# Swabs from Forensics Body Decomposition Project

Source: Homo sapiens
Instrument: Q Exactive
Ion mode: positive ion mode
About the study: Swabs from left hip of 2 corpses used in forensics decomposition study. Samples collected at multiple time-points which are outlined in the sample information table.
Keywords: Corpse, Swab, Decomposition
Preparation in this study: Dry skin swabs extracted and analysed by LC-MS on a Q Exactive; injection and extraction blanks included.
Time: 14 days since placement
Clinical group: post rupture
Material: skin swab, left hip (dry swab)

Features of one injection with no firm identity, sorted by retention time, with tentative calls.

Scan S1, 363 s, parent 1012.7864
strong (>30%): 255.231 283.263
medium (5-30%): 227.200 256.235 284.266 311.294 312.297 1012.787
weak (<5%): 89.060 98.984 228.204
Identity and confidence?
Likely CCCCCCCCCCCCCCCCCC(=O)OCCOCCOCCOCCOCCOCCOCCOCCOCCOCCOCCOCCOC(=O)CCCCCCCCCCC or a close isomer (C54H106O15, [M+NH4]+). Class: Glycerolipids. Confidence 0.73.
Ranked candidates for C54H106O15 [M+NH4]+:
0.73 CCCCCCCCCCCCCCCCCC(=O)OCCOCCOCCOCCOCCOCCOCCOCCOCCOCCOCCOCCOC(=O)CCCCCCCCCCC
0.27 other
Fragment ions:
m/z 227.200 C14H27O2+
m/z 255.231 C16H31O2+
m/z 283.263 C18H35O2+
m/z 311.294 C20H39O2+
m/z 1012.787 C54H110NO15+ (precursor)

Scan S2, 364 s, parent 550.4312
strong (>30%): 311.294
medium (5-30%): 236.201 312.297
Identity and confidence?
Tentative formulas, best first: C29H60NO8+ (82% of fragment height).

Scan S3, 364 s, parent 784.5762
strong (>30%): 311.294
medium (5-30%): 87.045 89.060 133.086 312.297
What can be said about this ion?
[M+NH4]+ of C40H78O13; a weak lead is CCCCCCCCCCCCCCCCCC(=O)OCCOCCOCCOCCOCCOCCOCCOCCOCCOCCOC(C)=O or something close to it. Confidence 0.51.
Ranked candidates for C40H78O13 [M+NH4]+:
0.39 CCCCCCCCCCCCCCCCCC(=O)OCCOCCOCCOCCOCCOCCOCCOCCOCCOCCOC(C)=O
0.24 CCCCCCCCCCCCCCCCCC(=O)OCCOCCOCCOCCOCCOCCOCCOCCOCCOCCC(=O)OC
0.37 other
Fragment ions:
m/z 87.045 C4H7O2+
m/z 89.060 C4H9O2+
m/z 311.294 C20H39O2+

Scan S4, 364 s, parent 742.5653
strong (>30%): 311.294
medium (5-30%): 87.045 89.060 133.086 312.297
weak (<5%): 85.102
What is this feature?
[M+NH4]+ of C38H76O12; a weak lead is CCCCCCCCCCCCCCCCCC(=O)OCCOCCOCCOCCOCCOCCOCCOCCOCCOCCO or something close to it. Class: Fatty Acyls. Confidence 0.69.
Ranked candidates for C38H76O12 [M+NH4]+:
0.69 CCCCCCCCCCCCCCCCCC(=O)OCCOCCOCCOCCOCCOCCOCCOCCOCCOCCO
0.31 other
Fragment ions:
m/z 85.102 C6H13+
m/z 87.045 C4H7O2+
m/z 89.060 C4H9O2+
m/z 311.294 C20H39O2+

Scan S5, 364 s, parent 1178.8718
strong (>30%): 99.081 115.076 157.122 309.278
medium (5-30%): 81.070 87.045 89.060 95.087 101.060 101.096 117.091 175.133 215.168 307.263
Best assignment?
Small ions: 101.096 C6H13O+, 101.060 C5H9O2+, 99.081 C6H11O+, 89.060 C4H9O2+, 87.045 C4H7O2+, 81.070 C6H9+.

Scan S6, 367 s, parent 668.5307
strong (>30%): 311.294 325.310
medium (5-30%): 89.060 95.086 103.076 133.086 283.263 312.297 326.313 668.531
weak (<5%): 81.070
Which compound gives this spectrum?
Small ions: 103.076 C5H11O2+, 95.086 C7H11+, 89.060 C4H9O2+. Often a marker: 89.060 (polyethylene glycol unit); isomers are possible. Tentative formulas, best first: C35H74NO10+ (85% of fragment height).

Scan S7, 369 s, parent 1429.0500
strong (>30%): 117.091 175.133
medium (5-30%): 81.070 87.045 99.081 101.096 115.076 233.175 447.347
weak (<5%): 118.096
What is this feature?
Tentatively CC(O)COC(C)COC(C)COC(C)COC(C)COC(C)COC(C)COC(C)COC(C)COC(C)COC(C)COC(C)COC(C)COC(C)COC(C)COC(C)COC(C)COC(C)COC(C)COC(C)COC(C)COC(C)COC(C)COC(C)CO (C72H146O25, [M+NH4]+). Confidence 0.64.
Ranked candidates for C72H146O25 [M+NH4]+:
0.64 CC(O)COC(C)COC(C)COC(C)COC(C)COC(C)COC(C)COC(C)COC(C)COC(C)COC(C)COC(C)COC(C)COC(C)COC(C)COC(C)COC(C)COC(C)COC(C)COC(C)COC(C)COC(C)COC(C)COC(C)CO
0.36 other
Fragment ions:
m/z 81.070 C6H9+
m/z 87.045 C4H7O2+
m/z 99.081 C6H11O+
m/z 101.096 C6H13O+
m/z 115.076 C6H11O2+
m/z 117.091 C6H13O2+
m/z 175.133 C9H19O3+
m/z 233.175 C12H25O4+
m/z 447.347 C28H47O4+

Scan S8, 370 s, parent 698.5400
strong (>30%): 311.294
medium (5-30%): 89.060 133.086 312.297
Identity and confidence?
Likely CCCCCCCCCCCCCCCCCC(=O)OCCOCCOCCOCCOCCOCCOCCOCCOCCO or a close isomer (C36H72O11, [M+NH4]+). Class: Fatty Acyls. Confidence 0.73.
Ranked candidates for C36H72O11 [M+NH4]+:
0.73 CCCCCCCCCCCCCCCCCC(=O)OCCOCCOCCOCCOCCOCCOCCOCCOCCO
0.27 other
Fragment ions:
m/z 89.060 C4H9O2+
m/z 311.294 C20H39O2+

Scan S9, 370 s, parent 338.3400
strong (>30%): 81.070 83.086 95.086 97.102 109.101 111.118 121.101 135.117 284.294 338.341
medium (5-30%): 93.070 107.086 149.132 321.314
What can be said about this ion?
C22H44NO+; most likely C22H43NO as [M+H]+. No structure assigned. Class: Fatty Acyls. Confidence 0.96.
Fragment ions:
m/z 81.070 C6H9+
m/z 83.086 C6H11+
m/z 93.070 C7H9+
m/z 95.086 C7H11+
m/z 97.102 C7H13+
m/z 107.086 C8H11+
m/z 109.101 C8H13+
m/z 135.117 C10H15+
m/z 149.132 C11H17+
m/z 284.294 C18H38NO+
m/z 321.314 C22H41O+
m/z 338.341 C22H44NO+ (precursor)

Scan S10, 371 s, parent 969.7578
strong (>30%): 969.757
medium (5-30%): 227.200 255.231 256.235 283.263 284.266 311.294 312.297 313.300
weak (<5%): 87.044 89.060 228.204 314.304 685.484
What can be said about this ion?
Small ions: 89.060 C4H9O2+, 87.044 C4H7O2+.

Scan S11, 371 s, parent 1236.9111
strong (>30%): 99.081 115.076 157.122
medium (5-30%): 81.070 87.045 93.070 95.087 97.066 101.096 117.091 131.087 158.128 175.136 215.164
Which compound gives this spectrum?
Small ions: 117.091 C6H13O2+, 101.096 C6H13O+, 99.081 C6H11O+, 93.070 C7H9+, 87.045 C4H7O2+, 81.070 C6H9+.

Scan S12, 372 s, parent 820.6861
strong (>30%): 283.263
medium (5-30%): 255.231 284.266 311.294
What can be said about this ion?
[M+NH4]+ of C46H90O10; a weak lead is CCCCCCCCCCCCCCCC(=O)OCCOCCOCCOCCOCCOCCOCCOC(=O)CCCCCCCCCCCCCCC or something close to it. Confidence 0.54.
Ranked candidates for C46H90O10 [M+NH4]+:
0.54 CCCCCCCCCCCCCCCC(=O)OCCOCCOCCOCCOCCOCCOCCOC(=O)CCCCCCCCCCCCCCC
0.46 other
Fragment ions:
m/z 255.231 C16H31O2+
m/z 283.263 C18H35O2+
m/z 311.294 C20H39O2+

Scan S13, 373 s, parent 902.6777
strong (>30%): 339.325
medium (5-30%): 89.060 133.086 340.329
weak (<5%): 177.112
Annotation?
[M+NH4]+ of C46H92O15; a weak lead is CCCCCCCCCCCCCCCCCCCC(=O)OCCOCCOCCOCCOCCOCCOCCOCCOCCOCCOCCOCCOCCO or something close to it. Confidence 0.68.
Ranked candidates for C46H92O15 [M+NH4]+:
0.68 CCCCCCCCCCCCCCCCCCCC(=O)OCCOCCOCCOCCOCCOCCOCCOCCOCCOCCOCCOCCOCCO
0.32 other
Fragment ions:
m/z 89.060 C4H9O2+
m/z 177.112 C8H17O4+
m/z 339.325 C22H43O2+

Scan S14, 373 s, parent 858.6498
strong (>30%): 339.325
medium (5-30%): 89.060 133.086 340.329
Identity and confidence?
C44H92NO14+; most likely C44H88O14 as [M+NH4]+. No structure assigned. Confidence 0.88.
Ranked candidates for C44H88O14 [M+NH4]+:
0.18 CCCCCCCCCCCCCCCCCCCC(=O)OCCOCCOCCOCCOCCOCCOCCOCCOCCOCCOCCOCCO (in silico)
0.03 CCCCCCCCC=CCCCCCCCCOCCOCCOCCOCCOCCOCCOCCOCCOCCOCCOCCOCCOCCO (in silico)
0.79 other
Fragment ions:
m/z 89.060 C4H9O2+
m/z 339.325 C22H43O2+

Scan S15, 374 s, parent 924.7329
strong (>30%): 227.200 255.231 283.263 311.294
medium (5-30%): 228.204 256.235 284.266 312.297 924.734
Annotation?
Best ion formula, uncertain: C50H102NO13+. Confidence 0.69.
Ranked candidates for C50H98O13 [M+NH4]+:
0.19 CCCCCCCCCCCCCCCC(=O)OCCOCCOCCOCCOCCOCCOCCOCCOCCOCCOC(=O)CCCCCCCCCCCCC (in silico)
0.81 other
Fragment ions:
m/z 227.200 C14H27O2+
m/z 255.231 C16H31O2+
m/z 283.263 C18H35O2+
m/z 311.294 C20H39O2+
m/z 924.734 C50H102NO13+ (precursor)
